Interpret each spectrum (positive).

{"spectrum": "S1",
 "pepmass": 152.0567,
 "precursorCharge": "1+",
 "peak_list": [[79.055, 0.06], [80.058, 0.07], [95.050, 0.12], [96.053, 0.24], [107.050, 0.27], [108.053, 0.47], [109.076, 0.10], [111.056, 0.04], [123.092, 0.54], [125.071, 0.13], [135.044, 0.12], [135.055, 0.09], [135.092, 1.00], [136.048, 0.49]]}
Ion formula probably C5H6N5O+. This spectrum alone may not be enough to confirm it. Some main peaks are unassigned, so the spectrum may be mixed. It comes off at 8.0 min.

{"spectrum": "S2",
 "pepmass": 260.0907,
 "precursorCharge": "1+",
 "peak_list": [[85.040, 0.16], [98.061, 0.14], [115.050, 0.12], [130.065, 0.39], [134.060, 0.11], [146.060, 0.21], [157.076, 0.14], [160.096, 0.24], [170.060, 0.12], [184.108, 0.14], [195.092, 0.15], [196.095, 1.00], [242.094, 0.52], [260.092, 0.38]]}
Fragments with one fitting formula: 157.076 C10H9N2+, 130.065 C9H8N+, 115.050 C4H7N2O2+, 98.061 C5H8NO+, 85.040 C3H5N2O+. It comes off at 8.0 min.

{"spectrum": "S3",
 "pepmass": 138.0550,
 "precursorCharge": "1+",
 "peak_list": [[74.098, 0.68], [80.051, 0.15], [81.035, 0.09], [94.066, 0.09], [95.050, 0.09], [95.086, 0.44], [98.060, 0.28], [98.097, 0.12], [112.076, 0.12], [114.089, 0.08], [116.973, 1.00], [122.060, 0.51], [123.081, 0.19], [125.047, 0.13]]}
The ion is C7H8NO2+. A better scan would help confirm this. Some main peaks are unassigned, so the spectrum may be mixed. It comes off at 8.0 min.

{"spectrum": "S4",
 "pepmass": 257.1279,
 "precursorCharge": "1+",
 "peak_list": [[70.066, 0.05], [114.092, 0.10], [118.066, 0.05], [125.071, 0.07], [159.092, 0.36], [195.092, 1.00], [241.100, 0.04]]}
Ranked ion formulas (unconfirmed): C15H17N2O2+ (82% of fragment height). Fragments with one fitting formula: 159.092 C10H11N2+, 125.071 C6H9N2O+, 118.066 C8H8N+, 114.092 C6H12NO+. It comes off at 8.0 min.

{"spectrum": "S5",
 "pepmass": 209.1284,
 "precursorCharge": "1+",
 "peak_list": [[70.066, 0.85, "C4H8N+"], [86.097, 1.00, "C5H12N+"], [98.060, 0.52, "C5H8NO+"], [114.092, 0.10, "C6H12NO+ (loss of C5H5NO)"], [125.071, 0.30, "C6H9N2O+ (loss of C5H8O)"], [138.128, 0.23, "C9H16N+ (loss of C2HNO2)"], [139.087, 0.11, "C7H11N2O+ (loss of C4H6O)"], [147.092, 0.36, "C9H11N2+ (loss of C2H6O2)"], [153.102, 0.13, "C8H13N2O+ (loss of C3H4O)"], [165.102, 0.22, "C9H13N2O+ (loss of C2H4O)"], [175.087, 0.22, "C10H11N2O+ (loss of CH6O)"], [181.097, 0.41, "C9H13N2O2+ (loss of C2H4)"], [183.149, 0.44], [193.097, 0.52, "C10H13N2O2+ (loss of CH4)"]]}
Ion formula probably C11H17N2O2+. A better scan would help confirm this. It comes off at 8.0 min.

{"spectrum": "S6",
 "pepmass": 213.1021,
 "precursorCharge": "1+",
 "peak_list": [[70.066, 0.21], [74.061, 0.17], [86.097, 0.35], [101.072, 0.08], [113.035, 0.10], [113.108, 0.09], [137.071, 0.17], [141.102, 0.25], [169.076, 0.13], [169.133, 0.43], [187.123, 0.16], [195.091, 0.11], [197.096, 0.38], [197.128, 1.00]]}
Ion formula probably C13H13N2O+. A better scan would help confirm this. Some main peaks are unassigned, so the spectrum may be mixed. It comes off at 8.0 min.

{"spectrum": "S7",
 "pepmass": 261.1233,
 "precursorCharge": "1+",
 "peak_list": [[70.066, 0.63, "C4H8N+"], [81.070, 0.11, "C6H9+"], [107.050, 0.09, "C7H7O+"], [116.071, 0.94, "C5H10NO2+"], [120.081, 1.00, "C8H10N+"], [136.076, 0.17, "C8H10NO+"], [197.128, 0.17], [203.082, 0.13, "C11H11N2O2+ (loss of C3H6O)"], [204.066, 0.09, "C11H10NO3+ (loss of C3H7N)"], [217.002, 0.23], [238.990, 0.13], [245.092, 0.11, "C13H13N2O3+ (loss of CH4)"], [245.128, 0.25], [246.091, 0.13]]}
Tentatively cyclo(tyrosyl-prolyl), O=C1NC(Cc2ccc(O)cc2)C(=O)N2CCCC12 or a related isomer (C14H16N2O3, [M+H]+). Class: Carboxylic acids and derivatives. It comes off at 8.0 min.
Possible structures for C14H16N2O3 [M+H]+ (probability): cyclo(tyrosyl-prolyl), O=C1NC(Cc2ccc(O)cc2)C(=O)N2CCCC12, p=67% | cyclo(-L-Phe-D-6-Hyp), O=C1C(Cc2ccccc2)N=C(O)C2(O)CCCN12, p=8% | 3S-hydroxylcyclo(S-Pro-S-Phe), O=C1NC(Cc2ccccc2)C(=O)N2C(O)CCC12, p=7% | cyclo(Phe-4-Hyp), O=C1C(Cc2ccccc2)N=C(O)C2CC(O)CN12, p=4% | not listed, p=14%

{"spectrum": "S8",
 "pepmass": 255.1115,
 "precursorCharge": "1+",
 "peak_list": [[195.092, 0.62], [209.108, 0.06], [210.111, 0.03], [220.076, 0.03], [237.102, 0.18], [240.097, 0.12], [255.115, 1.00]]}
Losses from the precursor: H2O to 237.102, C2H4O2 to 195.092. It comes off at 8.0 min.

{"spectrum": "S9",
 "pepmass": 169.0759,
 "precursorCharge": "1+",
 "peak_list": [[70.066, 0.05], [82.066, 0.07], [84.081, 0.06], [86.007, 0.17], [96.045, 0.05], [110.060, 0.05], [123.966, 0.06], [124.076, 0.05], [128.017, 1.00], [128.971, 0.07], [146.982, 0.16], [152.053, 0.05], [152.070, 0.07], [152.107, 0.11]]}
Ion formula probably C11H9N2+. May be an in-source fragment. Some main peaks are unassigned, so the spectrum may be mixed. It comes off at 8.0 min.

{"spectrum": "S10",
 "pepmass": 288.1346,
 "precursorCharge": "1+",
 "peak_list": [[70.066, 0.16, "C4H8N+"], [91.055, 0.14, "C7H7+"], [98.061, 0.27, "C5H8NO+"], [113.071, 0.10, "C5H9N2O+"], [120.081, 1.00, "C8H10N+"], [141.066, 0.24, "C6H9N2O2+"], [142.159, 0.11], [143.163, 0.13], [200.107, 0.13, "C13H14NO+ (loss of C2H4N2O2)"], [201.139, 0.08, "C13H17N2+ (loss of C2HNO3)"], [217.134, 0.30, "C13H17N2O+ (loss of C2HNO2)"], [245.129, 0.76, "C14H17N2O2+ (loss of HNCO)"], [260.140, 0.07, "C14H18N3O2+ (loss of CO)"], [288.134, 0.33, "C15H18N3O3+ (precursor)"]]}
Ion formula probably C15H18N3O3+. It comes off at 8.1 min.

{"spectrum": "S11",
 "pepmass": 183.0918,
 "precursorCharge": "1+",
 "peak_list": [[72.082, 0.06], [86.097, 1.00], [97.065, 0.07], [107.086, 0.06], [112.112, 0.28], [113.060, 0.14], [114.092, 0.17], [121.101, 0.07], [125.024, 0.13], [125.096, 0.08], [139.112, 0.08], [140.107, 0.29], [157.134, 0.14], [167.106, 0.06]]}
Ion formula probably C12H11N2+. This spectrum alone may not be enough to confirm it. Some main peaks are unassigned, so the spectrum may be mixed. It comes off at 8.1 min.

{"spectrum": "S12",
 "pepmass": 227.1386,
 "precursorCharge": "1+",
 "peak_list": [[70.066, 0.13, "C4H8N+"], [86.061, 0.16, "C4H8NO+"], [86.097, 0.67, "C5H12N+"], [100.113, 0.19, "C6H14N+"], [125.071, 0.19, "C6H9N2O+"], [149.107, 0.20, "C9H13N2+ (loss of C2H6O3)"], [163.123, 0.12, "C10H15N2+ (loss of CH2O2 + H2O)"], [181.076, 0.30], [185.071, 0.37], [191.118, 0.22, "C11H15N2O+ (loss of 2 H2O)"], [209.107, 1.00], [209.129, 0.32, "C11H17N2O2+ (loss of H2O)"], [213.066, 0.18], [227.140, 0.67, "C11H19N2O3+ (precursor)"]]}
Ion C11H19N2O3+, likely [M+H]+ of C11H18N2O3; structure open. A better scan would help confirm this. It comes off at 8.1 min.

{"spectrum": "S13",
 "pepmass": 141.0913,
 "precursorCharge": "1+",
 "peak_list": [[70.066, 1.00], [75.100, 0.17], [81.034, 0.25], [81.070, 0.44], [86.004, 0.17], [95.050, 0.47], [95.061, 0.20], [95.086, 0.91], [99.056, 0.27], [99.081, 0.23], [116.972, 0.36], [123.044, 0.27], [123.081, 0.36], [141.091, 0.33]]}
Losses from the precursor: H2O to 123.081, CH2O2 to 95.086, C2H6O to 95.050, C2H4O2 to 81.070. Fragments with one fitting formula: 123.081 C8H11O+, 99.081 C6H11O+, 99.056 C4H7N2O+, 95.086 C7H11+, 95.061 C5H7N2+, 95.050 C6H7O+, 81.070 C6H9+. It comes off at 8.1 min.

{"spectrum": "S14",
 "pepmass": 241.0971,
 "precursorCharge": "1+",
 "peak_list": [[181.076, 0.24, "C12H9N2+ (loss of C2H4O2)"], [195.092, 0.17, "C13H11N2+ (loss of CH2O2)"], [223.087, 1.00, "C14H11N2O+ (loss of H2O)"], [241.097, 0.89, "C14H13N2O2+ (precursor)"]]}
Ion C14H13N2O2+, likely [M+H]+ of C14H12N2O2; structure open. It comes off at 8.1 min.
Possible structures for C14H12N2O2 [M+H]+ (probability): O=C(O)CCc1nccc2c1[nH]c1ccccc12, p=15% | not listed, p=85%

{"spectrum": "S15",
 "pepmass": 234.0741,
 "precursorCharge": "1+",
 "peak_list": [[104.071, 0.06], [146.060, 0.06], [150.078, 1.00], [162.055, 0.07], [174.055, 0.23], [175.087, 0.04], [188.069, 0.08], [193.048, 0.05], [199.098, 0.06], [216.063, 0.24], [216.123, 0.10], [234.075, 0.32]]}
Losses from the precursor: H2O to 216.063. Fragments with one fitting formula: 150.078 C6H8N5+, 104.071 C4H10NO2+. It comes off at 8.1 min.

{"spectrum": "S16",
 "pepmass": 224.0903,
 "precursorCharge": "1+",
 "peak_list": [[110.060, 0.18, "C6H8NO+"], [122.060, 0.11, "C7H8NO+"], [126.055, 0.10, "C6H8NO2+ (loss of C5H6O2)"], [136.076, 0.19, "C8H10NO+ (loss of C3H4O3)"], [138.055, 0.10, "C7H8NO2+ (loss of C4H6O2)"], [146.060, 0.26, "C9H8NO+ (loss of C2H6O3)"], [154.051, 0.10, "C7H8NO3+ (loss of C4H6O)"], [155.975, 0.09], [164.071, 1.00, "C9H10NO2+ (loss of C2H4O2)"], [178.086, 0.46, "C10H12NO2+ (loss of CH2O2)"], [206.080, 0.79], [206.115, 0.25], [206.153, 0.12], [224.092, 0.83, "C11H14NO4+ (precursor)"]]}
Ion C11H14NO4+, likely [M+H]+ of C11H13NO4; structure open. It comes off at 8.1 min.

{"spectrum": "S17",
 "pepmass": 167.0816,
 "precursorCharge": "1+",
 "peak_list": [[70.066, 0.42, "C4H8N+ (loss of C4H3NO2)"], [72.081, 0.10], [79.055, 0.24, "C6H7+ (loss of C2H4N2O2)"], [81.070, 0.71, "C6H9+ (loss of C2H2N2O2)"], [95.086, 0.23, "C7H11+ (loss of CN2O2)"], [98.060, 0.13, "C5H8NO+ (loss of C3H3NO)"], [105.070, 0.17], [109.065, 1.00, "C7H9O+ (loss of CH2N2O)"], [111.044, 0.25, "C6H7O2+ (loss of C2H4N2)"], [121.076, 0.10, "C7H9N2+ (loss of CH2O2)"], [123.081, 0.67], [123.117, 0.13], [124.112, 0.33], [151.076, 0.27]]}
Ion formula probably C8H11N2O2+. It comes off at 8.1 min.

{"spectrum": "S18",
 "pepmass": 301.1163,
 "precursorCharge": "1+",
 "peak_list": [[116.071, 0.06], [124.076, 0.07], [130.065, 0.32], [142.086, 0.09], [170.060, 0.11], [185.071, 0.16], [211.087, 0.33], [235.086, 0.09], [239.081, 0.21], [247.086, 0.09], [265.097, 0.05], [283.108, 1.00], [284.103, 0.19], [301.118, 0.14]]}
Fragments with one fitting formula: 142.086 C7H12NO2+, 130.065 C9H8N+, 124.076 C7H10NO+, 116.071 C5H10NO2+. It comes off at 8.1 min.

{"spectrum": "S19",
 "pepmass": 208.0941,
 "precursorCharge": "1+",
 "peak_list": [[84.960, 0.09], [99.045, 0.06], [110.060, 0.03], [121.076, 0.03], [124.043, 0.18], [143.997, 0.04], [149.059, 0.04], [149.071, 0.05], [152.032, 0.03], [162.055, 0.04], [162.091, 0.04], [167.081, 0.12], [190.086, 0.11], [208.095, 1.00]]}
Losses from the precursor: C4H8 to 152.032. Fragments with one fitting formula: 167.081 C8H11N2O2+, 149.071 C8H9N2O+, 110.060 C6H8NO+, 99.045 C5H7O2+. It comes off at 8.1 min.

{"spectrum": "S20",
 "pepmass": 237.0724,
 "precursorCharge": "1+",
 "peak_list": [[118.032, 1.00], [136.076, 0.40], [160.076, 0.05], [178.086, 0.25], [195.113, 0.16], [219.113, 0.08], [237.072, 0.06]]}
Ranked ion formulas (unconfirmed): C8H17N2O2S2+ (61% of fragment height). It comes off at 8.2 min.

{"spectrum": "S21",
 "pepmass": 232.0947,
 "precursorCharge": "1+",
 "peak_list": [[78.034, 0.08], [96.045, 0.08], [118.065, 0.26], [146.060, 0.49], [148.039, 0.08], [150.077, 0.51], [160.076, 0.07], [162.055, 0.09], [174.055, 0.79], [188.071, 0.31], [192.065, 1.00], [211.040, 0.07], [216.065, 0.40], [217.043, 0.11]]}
Ion formula probably C11H15NNaO3+. Another ion of the same compound would help confirm this. It comes off at 8.2 min.

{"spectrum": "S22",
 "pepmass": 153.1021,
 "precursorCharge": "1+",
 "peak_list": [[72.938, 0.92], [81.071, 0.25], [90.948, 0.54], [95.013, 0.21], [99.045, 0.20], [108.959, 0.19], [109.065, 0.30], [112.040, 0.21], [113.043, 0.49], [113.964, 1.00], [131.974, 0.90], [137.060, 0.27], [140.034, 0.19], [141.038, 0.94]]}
Ion formula probably C8H13N2O+. This spectrum alone may not be enough to confirm it. Some main peaks are unassigned, so the spectrum may be mixed. It comes off at 8.2 min.

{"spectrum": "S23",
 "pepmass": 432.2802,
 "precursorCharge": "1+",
 "peak_list": [[87.045, 0.07, "C4H7O2+"], [89.060, 1.00, "C4H9O2+ (*CCOCCO)"], [133.086, 0.71, "C6H13O3+ (*CCOCCOCCO)"], [137.071, 0.08], [177.112, 0.23, "C8H17O4+ (*CCOCCOCCOCCO)"], [327.202, 0.04, "C14H31O8+ (*OCCOCCOCCOCCOCCOCCOCCO)"], [415.254, 0.22, "C18H39O10+ (loss of NH3)"]]}
Likely Nonaethylene glycol, OCCOCCOCCOCCOCCOCCOCCOCCOCCO (C18H38O10, [M+NH4]+). Class: Organooxygen compounds. It comes off at 8.2 min.
Possible structures for C18H38O10 [M+NH4]+ (probability): Nonaethylene glycol, OCCOCCOCCOCCOCCOCCOCCOCCOCCO, p=87% | not listed, p=13%

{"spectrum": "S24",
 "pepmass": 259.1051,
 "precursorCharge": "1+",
 "peak_list": [[86.097, 0.19, "C5H12N+"], [107.050, 0.01, "C7H7O+"], [120.081, 0.01, "C8H10N+"], [121.065, 0.03, "C8H9O+"], [130.066, 0.01, "C9H8N+"], [139.123, 0.03, "C8H15N2+"], [146.118, 0.05], [174.002, 0.03], [181.097, 0.01, "C9H13N2O2+ (loss of C3H3NaO)"], [199.086, 0.01, "C12H11N2O+ (loss of H5NaO2)"], [218.079, 0.02, "C10H13NNaO3+ (loss of C2H3N)"], [231.114, 0.01], [241.095, 0.04, "C12H14N2NaO2+ (loss of H2O)"], [259.105, 1.00, "C12H16N2NaO3+ (precursor)"]]}
Ion formula probably C12H16N2NaO3+. Another ion of the same compound would help confirm this. It comes off at 8.2 min.

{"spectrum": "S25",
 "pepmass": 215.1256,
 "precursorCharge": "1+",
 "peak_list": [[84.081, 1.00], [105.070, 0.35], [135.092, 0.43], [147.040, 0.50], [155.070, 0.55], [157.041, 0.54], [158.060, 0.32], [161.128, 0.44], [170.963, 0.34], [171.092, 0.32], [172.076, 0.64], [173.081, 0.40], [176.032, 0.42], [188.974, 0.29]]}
Fragments with one fitting formula: 161.128 C7H17N2O2+, 155.070 C8H11O3+, 135.092 C8H11N2+, 84.081 C5H10N+. It comes off at 8.2 min.

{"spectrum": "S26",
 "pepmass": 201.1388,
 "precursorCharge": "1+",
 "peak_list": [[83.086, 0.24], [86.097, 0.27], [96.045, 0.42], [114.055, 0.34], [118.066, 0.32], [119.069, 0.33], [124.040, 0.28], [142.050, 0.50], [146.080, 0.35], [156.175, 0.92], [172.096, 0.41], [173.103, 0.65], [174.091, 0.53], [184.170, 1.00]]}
Fragments with one fitting formula: 118.066 C8H8N+. It comes off at 8.2 min.

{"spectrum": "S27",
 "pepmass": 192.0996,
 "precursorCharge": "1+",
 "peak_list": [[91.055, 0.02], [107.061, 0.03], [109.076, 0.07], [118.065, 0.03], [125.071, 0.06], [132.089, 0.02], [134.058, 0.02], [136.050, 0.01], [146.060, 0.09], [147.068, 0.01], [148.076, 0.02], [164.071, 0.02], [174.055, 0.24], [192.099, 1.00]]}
Fragments with one fitting formula: 136.050 C6H6N3O+, 125.071 C6H9N2O+, 118.065 C8H8N+. It comes off at 8.2 min.

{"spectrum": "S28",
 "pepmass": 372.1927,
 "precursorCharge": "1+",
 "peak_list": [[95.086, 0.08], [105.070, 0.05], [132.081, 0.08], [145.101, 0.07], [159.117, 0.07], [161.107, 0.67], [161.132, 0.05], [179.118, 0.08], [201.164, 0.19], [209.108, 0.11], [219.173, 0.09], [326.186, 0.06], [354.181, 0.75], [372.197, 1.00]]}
Ranked ion formulas (unconfirmed): C20H26N3O4+ (89% of fragment height). The first would be C20H25N3O4 as [M+H]+. Assuming C20H26N3O4+: assigned ions: 354.181 C20H24N3O3+, 326.186 C19H24N3O2+, 209.108 C14H13N2+, 201.164 C15H21+, 179.118 C10H15N2O+, 161.132 C12H17+, 161.107 C10H13N2+, 159.117 C12H15+, 145.101 C11H13+, 132.081 C9H10N+, 105.070 C8H9+, 95.086 C7H11+. It comes off at 8.3 min.

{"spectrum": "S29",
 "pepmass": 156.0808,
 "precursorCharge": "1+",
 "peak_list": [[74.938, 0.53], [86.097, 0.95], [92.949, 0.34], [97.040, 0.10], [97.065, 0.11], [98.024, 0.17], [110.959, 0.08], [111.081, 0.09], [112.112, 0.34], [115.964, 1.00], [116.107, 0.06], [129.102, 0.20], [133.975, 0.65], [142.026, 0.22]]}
Unknown. It comes off at 8.3 min.

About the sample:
Source: Streptomyces scabies
Instrument: Q Exactive
Study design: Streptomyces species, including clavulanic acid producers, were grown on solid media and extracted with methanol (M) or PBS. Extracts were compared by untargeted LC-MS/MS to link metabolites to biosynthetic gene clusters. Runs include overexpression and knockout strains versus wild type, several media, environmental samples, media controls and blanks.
Sample metadata: extract: methanol; genotype: wild type; medium: YMS
Study: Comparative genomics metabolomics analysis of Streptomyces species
